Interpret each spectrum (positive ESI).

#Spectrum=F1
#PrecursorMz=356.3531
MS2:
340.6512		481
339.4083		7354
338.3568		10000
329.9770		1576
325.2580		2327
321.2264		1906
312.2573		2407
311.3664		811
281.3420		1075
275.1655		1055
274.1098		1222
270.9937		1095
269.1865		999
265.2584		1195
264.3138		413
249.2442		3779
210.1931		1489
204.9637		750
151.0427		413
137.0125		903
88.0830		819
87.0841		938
Tentative composition C22H46NO2+. Much of the strong signal is not assigned to this ion. It comes off at 23 s.

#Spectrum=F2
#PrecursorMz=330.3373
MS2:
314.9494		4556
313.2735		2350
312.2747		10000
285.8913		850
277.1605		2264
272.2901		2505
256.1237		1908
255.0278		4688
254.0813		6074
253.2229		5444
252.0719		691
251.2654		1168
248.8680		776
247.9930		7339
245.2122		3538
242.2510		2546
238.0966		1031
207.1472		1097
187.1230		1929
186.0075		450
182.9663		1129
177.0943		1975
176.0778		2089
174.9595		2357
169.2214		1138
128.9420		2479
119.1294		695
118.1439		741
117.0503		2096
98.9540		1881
Tentative composition C20H44NO2+. Much of the strong signal is not assigned to this ion. It comes off at 29 s.

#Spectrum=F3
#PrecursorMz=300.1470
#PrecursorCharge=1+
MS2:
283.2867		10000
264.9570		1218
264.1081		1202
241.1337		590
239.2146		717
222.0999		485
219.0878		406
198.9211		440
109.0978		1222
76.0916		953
Tentative composition C14H23ClN3O2+. A better scan would help confirm this. Much of the strong signal is not assigned to this ion. It comes off at 34 s.

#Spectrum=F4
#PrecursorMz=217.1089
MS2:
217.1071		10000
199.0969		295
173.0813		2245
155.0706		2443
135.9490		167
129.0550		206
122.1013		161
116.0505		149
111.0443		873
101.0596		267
By mass alone: 173.0813 C8H13O4+, 155.0706 C8H11O3+, 129.0550 C6H9O3+, 111.0443 C6H7O2+, 101.0596 C5H9O2+. It comes off at 36 s.

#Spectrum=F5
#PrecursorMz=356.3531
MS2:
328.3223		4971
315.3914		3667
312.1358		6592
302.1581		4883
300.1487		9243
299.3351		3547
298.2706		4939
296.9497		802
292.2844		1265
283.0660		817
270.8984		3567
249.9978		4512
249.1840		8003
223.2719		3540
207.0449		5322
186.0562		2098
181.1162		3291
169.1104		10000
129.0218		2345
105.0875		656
Tentative composition C22H46NO2+. Much of the strong signal is not assigned to this ion. It comes off at 45 s.

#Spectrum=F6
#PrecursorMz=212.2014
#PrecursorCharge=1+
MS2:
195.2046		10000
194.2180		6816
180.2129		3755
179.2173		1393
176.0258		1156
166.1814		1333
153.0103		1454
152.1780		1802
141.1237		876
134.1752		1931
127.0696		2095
Tentative composition C13H26NO+. A better scan would help confirm this. Much of the strong signal is not assigned to this ion. It comes off at 47 s.

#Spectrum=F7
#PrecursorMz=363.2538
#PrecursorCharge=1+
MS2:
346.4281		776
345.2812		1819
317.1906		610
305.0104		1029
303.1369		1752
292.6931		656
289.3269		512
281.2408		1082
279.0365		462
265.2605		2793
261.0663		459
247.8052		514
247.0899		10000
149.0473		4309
Tentative composition C22H35O4+. A better scan would help confirm this. Much of the strong signal is not assigned to this ion. It comes off at 50 s.

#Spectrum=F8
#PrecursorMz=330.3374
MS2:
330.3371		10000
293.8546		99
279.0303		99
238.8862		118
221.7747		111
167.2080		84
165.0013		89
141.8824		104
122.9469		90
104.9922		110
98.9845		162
Tentative composition C20H44NO2+. It comes off at 50 s.

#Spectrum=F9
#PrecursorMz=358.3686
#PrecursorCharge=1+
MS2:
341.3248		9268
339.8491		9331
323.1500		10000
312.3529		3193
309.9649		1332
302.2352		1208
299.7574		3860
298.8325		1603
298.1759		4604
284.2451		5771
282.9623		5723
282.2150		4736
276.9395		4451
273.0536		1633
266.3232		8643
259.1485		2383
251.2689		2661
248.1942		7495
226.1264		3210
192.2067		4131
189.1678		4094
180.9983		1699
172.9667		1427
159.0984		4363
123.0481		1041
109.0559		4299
Tentative composition C22H48NO2+. Much of the strong signal is not assigned to this ion. It comes off at 53 s.

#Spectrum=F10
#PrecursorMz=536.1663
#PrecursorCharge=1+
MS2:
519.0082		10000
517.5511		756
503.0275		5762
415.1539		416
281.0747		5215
Reads as siloxane background ion. A better scan would help confirm this. It comes off at 60 s.

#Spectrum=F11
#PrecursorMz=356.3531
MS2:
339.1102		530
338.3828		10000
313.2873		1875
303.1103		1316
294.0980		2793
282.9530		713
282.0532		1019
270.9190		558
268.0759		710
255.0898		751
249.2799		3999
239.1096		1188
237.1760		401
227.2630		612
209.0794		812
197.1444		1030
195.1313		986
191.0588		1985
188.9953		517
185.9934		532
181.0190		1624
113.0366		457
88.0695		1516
Tentative composition C22H46NO2+. Much of the strong signal is not assigned to this ion. It comes off at 66 s.

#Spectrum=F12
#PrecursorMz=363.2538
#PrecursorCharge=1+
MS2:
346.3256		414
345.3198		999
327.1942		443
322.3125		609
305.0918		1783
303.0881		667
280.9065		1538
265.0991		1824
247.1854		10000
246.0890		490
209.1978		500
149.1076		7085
Tentative composition C22H35O4+. A better scan would help confirm this. Much of the strong signal is not assigned to this ion. It comes off at 72 s.

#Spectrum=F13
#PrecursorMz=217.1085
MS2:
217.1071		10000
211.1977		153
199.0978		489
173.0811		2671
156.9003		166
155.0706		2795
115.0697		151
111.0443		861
Neutral losses: H2O to 199.0978. By mass alone: 173.0811 C8H13O4+, 155.0706 C8H11O3+, 111.0443 C6H7O2+. It comes off at 79 s.

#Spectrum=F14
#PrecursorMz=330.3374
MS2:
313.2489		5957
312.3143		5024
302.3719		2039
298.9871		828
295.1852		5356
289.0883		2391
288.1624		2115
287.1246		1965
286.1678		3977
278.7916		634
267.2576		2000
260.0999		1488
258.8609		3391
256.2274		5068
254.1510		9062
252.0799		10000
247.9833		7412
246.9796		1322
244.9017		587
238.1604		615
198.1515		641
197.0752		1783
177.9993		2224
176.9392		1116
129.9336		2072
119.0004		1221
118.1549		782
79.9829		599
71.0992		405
Tentative composition C20H44NO2+. Much of the strong signal is not assigned to this ion. It comes off at 82 s.

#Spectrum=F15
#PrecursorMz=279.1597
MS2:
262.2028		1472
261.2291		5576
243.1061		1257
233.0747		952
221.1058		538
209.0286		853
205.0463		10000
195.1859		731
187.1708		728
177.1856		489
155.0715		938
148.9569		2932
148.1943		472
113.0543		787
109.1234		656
Tentative composition C16H23O4+. A better scan would help confirm this. Much of the strong signal is not assigned to this ion. It comes off at 85 s.

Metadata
Organism or sample type: Homo sapiens
Mass spectrometer: LTQ Orbitrap Velos
Preparation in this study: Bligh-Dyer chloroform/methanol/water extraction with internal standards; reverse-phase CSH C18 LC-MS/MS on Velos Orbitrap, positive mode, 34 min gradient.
Strain: HEK293T
Treatment: viral protein orf10 plasmid
Material: cells
Time: 48 h
Dataset: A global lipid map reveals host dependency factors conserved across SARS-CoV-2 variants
